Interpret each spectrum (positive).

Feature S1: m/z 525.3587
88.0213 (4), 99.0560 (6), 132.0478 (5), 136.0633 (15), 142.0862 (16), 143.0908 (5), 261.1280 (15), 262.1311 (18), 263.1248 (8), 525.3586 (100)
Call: No annotation. It comes off at 637 s. Energy setting: 15.

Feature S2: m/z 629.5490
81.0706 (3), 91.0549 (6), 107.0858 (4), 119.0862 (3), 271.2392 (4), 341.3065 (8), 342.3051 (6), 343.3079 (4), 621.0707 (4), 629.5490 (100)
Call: Not annotated. It comes off at 719 s. Energy setting: 15.

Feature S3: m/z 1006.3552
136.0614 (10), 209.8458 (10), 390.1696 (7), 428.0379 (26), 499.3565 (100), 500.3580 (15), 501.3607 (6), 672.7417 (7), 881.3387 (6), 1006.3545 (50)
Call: Likely Palmityl-CoA, CCCCCCCCCCCCCCCC(=O)SCCNC(=O)CCNC(=O)C(O)C(C)(C)COP(=O)(O)OP(=O)(O)OCC1OC(n2cnc3c(N)ncnc32)C(O)C1OP(=O)(O)O or a close isomer (C37H66N7O17P3S, [M+H]+). It comes off at 663 s. Energy setting: 15.
Structure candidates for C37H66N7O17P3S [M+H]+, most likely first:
- Palmityl-CoA, CCCCCCCCCCCCCCCC(=O)SCCNC(=O)CCNC(=O)C(O)C(C)(C)COP(=O)(O)OP(=O)(O)OCC1OC(n2cnc3c(N)ncnc32)C(O)C1OP(=O)(O)O 24%
- methylpentadecanoyl-CoA, CCCCCCCCCCCCCC(C)C(=O)SCCNC(=O)CCNC(=O)C(O)C(C)(C)COP(=O)(O)OP(=O)(O)OCC1OC(n2cnc3c(N)ncnc32)C(O)C1OP(=O)(O)O 9%
- isopalmitoyl-CoA, CC(C)CCCCCCCCCCCCC(=O)SCCNC(=O)CCNC(=O)C(O)C(C)(C)COP(=O)(O)OP(=O)(O)OCC1OC(n2cnc3c(N)ncnc32)C(O)C1OP(=O)(O)O 9%
- CCCCCCCCCCCCCCC(=O)CSCCNC(=O)CCNC(=O)C(O)C(C)(C)COP(=O)(O)OP(=O)(O)OCC1OC(n2cnc3c(N)ncnc32)C(O)C1OP(=O)(O)O 9%
- CC(C)(COP(=O)(O)OP(=O)(O)OCC1OC(n2cnc3c(N)ncnc32)C(O)C1OP(=O)(O)O)C(O)C(=O)NCCC(=O)NCCSCCCCCCCCCCCCCCCC=O 4%
- something else 45%

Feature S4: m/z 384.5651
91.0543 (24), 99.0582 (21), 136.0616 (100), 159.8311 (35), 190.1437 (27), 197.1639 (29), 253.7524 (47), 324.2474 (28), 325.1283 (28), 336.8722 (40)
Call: Likely multiply charged ion. This ion alone may not settle the call. It comes off at 572 s. Energy setting: 15.

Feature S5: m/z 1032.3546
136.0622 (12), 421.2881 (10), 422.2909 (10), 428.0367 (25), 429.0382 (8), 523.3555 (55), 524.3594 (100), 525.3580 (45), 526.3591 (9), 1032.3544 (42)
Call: The ion is C39H67N7O17P3S+. The selected precursor is its M+2 isotope peak. It comes off at 636 s. Energy setting: 15.

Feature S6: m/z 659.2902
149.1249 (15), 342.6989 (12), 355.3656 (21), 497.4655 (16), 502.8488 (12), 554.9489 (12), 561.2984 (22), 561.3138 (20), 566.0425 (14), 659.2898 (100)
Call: The ion is C29H53KN2O8PS+. This ion alone may not settle the call. It comes off at 723 s. Energy setting: 15.

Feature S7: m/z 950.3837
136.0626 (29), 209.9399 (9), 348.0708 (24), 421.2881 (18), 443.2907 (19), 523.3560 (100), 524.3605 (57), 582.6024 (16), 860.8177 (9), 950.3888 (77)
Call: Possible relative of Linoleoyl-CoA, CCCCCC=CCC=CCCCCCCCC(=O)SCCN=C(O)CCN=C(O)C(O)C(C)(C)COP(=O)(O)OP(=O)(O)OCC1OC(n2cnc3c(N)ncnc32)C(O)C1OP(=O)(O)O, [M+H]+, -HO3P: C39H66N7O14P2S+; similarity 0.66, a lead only. It comes off at 667 s. Energy setting: 15.

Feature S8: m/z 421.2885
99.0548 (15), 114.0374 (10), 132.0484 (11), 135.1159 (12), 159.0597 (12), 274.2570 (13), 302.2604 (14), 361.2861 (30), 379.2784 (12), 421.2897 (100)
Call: Mass differences fit C2H2O to 379.2784. It comes off at 637 s. Energy setting: 15.

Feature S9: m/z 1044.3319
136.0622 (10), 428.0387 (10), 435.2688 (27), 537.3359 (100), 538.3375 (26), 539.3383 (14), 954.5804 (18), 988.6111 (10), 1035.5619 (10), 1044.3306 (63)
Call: Likely formula C39H64N7O18P3S ([M+H]+, ion C39H65N7O18P3S+). Much of the strong signal is not assigned to this ion. It comes off at 576 s. Energy setting: 15.

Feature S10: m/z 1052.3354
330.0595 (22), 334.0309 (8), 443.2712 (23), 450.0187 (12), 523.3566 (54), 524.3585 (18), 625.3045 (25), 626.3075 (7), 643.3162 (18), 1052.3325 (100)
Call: Tentative composition C39H66N7NaO17P3S+. Class: Fatty Acyls. It comes off at 636 s. Energy setting: 15.

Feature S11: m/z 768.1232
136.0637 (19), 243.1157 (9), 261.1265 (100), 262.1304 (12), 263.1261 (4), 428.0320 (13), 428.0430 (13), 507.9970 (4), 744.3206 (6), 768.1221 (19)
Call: Likely formula C21H36N7O16P3S ([M+H]+, ion C21H37N7O16P3S+). Class: Purine nucleotides. It comes off at 679 s. Energy setting: 15.
Structure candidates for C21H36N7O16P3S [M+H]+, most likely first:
- Coenzyme a, CC(C)(COP(=O)(O)OP(=O)(O)OCC1OC(n2cnc3c(N)ncnc32)C(O)C1OP(=O)(O)O)C(O)C(=O)NCCC(=O)NCCS 30%
- something else 70%

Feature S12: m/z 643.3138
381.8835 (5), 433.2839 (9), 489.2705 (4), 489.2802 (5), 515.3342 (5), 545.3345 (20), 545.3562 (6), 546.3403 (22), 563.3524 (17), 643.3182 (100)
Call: Tentative composition C29H53N2NaO8PS+. This ion alone may not settle the call. It comes off at 651 s. Energy setting: 15.

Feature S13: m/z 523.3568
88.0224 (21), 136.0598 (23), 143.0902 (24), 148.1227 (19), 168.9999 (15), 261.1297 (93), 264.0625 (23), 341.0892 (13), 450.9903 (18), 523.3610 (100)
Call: No annotation. It comes off at 683 s. Energy setting: 15.

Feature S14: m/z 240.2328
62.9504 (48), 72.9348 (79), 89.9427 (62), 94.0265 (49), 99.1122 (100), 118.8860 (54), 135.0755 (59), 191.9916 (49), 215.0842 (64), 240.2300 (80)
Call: No confident match or formula. It comes off at 686 s. Energy setting: 15.

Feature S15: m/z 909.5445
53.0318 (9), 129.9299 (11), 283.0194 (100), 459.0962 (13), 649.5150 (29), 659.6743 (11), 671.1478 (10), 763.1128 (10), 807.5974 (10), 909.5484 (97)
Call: A weak lead: PI 38:4, C47H83O13P, [M+Na]+. It comes off at 688 s. Energy setting: 15.
Fragment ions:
- m/z 909.5484 C47H83NaO13P+ (precursor)
- m/z 807.5974 C47H83O10+ (NaO3P lost)

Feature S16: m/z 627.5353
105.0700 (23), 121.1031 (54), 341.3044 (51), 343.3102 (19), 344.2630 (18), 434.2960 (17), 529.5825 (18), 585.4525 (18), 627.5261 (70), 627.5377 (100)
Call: No confident match or formula. It comes off at 644 s. Energy setting: 15.

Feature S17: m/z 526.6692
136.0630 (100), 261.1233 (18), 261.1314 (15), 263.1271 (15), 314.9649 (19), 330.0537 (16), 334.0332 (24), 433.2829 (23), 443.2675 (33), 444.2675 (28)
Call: Likely multiply charged ion. This ion alone may not settle the call. It comes off at 650 s. Energy setting: 15.

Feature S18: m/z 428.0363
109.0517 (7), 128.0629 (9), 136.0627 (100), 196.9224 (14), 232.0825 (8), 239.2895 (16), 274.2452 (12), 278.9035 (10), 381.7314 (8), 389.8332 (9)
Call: Tentative composition C10H16N5O10P2+. Class: Purine nucleotides. It comes off at 692 s. Energy setting: 15.
Structure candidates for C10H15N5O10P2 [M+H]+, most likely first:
- Adenosine 5'-diphosphate, Nc1ncnc2c1ncn2C1OC(COP(=O)(O)OP(=O)(O)O)C(O)C1O 10%
- adenosine-2'-5'-diphosphate, Nc1ncnc2c1ncn2C1OC(COP(=O)(O)O)C(O)C1OP(=O)(O)O 3%
- something else 87%

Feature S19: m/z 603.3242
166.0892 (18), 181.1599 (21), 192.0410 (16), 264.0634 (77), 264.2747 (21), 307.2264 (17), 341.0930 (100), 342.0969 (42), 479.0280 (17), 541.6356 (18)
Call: Tentatively CCCCCC=CCC=CCCCCCCCC(=O)SCCNC(=O)CCNC(=O)C(O)C(C)(C)COP(=O)(O)O or a related isomer (C29H53N2O8PS, [M+H-H2O]+). This ion alone may not settle the call. It comes off at 639 s. Energy setting: 15.
Fragment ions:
- m/z 192.0410 C6H11NO4P+
- m/z 181.1599 C12H21O+
- m/z 166.0892 C6H16NO2S+

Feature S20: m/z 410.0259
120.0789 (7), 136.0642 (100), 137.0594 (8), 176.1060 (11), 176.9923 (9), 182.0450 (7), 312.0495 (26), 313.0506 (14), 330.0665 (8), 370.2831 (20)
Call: Tentative composition C10H14N5O9P2+. It comes off at 640 s. Energy setting: 15.

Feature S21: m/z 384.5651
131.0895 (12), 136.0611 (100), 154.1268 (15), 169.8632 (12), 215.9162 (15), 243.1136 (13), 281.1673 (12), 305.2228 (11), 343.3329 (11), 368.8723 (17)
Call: Likely multiply charged ion. This ion alone may not settle the call. It comes off at 635 s. Energy setting: 15.

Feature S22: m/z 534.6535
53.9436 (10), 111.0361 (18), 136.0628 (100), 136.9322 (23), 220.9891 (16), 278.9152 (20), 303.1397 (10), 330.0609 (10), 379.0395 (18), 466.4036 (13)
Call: Likely multiply charged ion. This ion alone may not settle the call. It comes off at 639 s. Energy setting: 15.

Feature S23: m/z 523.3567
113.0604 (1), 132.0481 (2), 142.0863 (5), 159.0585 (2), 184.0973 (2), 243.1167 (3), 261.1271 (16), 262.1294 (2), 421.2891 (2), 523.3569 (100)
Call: Candidate ion formulas, none certain: C29H51N2O4S+ 0.17. It comes off at 637 s. Energy setting: 15.

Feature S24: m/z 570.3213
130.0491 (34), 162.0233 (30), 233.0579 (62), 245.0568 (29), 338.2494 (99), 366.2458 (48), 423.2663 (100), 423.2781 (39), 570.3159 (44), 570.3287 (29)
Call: Candidate ion formulas, none certain: C29H49NO8P+ 0.38. It comes off at 648 s. Energy setting: 15.

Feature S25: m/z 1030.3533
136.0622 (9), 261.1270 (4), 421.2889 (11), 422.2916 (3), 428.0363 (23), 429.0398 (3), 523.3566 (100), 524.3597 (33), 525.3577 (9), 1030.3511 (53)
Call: The ion is C39H67N7O17P3S+. Much of the strong signal is not assigned to this ion. It comes off at 678 s. Energy setting: 15.

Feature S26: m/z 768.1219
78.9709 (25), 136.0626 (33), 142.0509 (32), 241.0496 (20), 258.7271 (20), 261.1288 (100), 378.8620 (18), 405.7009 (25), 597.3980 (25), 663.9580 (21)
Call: Tentatively Coenzyme a, CC(C)(COP(=O)(O)OP(=O)(O)OCC1OC(n2cnc3c(N)ncnc32)C(O)C1OP(=O)(O)O)C(O)C(=O)NCCC(=O)NCCS (C21H36N7O16P3S, [M+H]+). It comes off at 577 s. Energy setting: 15.
Structure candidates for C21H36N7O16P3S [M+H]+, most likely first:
- Coenzyme a, CC(C)(COP(=O)(O)OP(=O)(O)OCC1OC(n2cnc3c(N)ncnc32)C(O)C1OP(=O)(O)O)C(O)C(=O)NCCC(=O)NCCS 56%
- CC(C)(CC(O)C(=O)NCCC(=O)NCCS)OP(=O)(O)OP(=O)(O)OCC1OC(n2cnc3c(N)ncnc32)C(O)C1OP(=O)(O)O 13%
- CC(C)(COP(=O)(O)OP(=O)(O)OCC1OC(n2cnc3c(N)ncnc32)C(OP(=O)(O)O)C1O)C(O)C(=O)NCCC(=O)NCCS 10%
- CC(C)(COP(=O)(OCC1OC(n2cnc3c(N)ncnc32)C(O)C1OP(=O)(O)O)OP(=O)(O)O)C(O)C(=O)NCCC(=O)NCCS 5%
- something else 16%

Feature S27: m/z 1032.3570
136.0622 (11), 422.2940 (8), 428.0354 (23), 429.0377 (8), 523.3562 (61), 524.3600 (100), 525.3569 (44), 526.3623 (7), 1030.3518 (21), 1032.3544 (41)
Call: The ion is C39H67N7O17P3S+. The selected precursor is its M+2 isotope peak. It comes off at 682 s. Energy setting: 15.

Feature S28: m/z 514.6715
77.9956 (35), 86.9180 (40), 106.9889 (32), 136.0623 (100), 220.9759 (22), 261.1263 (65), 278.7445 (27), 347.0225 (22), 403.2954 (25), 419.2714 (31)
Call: No confident match or formula. It comes off at 569 s. Energy setting: 15.

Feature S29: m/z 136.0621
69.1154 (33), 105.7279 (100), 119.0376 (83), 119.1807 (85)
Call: The ion is C5H6N5+. This scan alone may not settle the call. Much of the strong signal is not assigned to this ion. It comes off at 639 s. Energy setting: 15.

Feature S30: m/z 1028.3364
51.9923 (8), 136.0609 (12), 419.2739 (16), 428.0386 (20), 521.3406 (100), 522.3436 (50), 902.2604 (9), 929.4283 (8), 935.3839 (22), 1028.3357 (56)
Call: Likely formula C39H64N7O17P3S ([M+H]+, ion C39H65N7O17P3S+). Much of the strong signal is not assigned to this ion. It comes off at 570 s. Energy setting: 15.

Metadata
Instrument: Waters SYNAPT G2-S
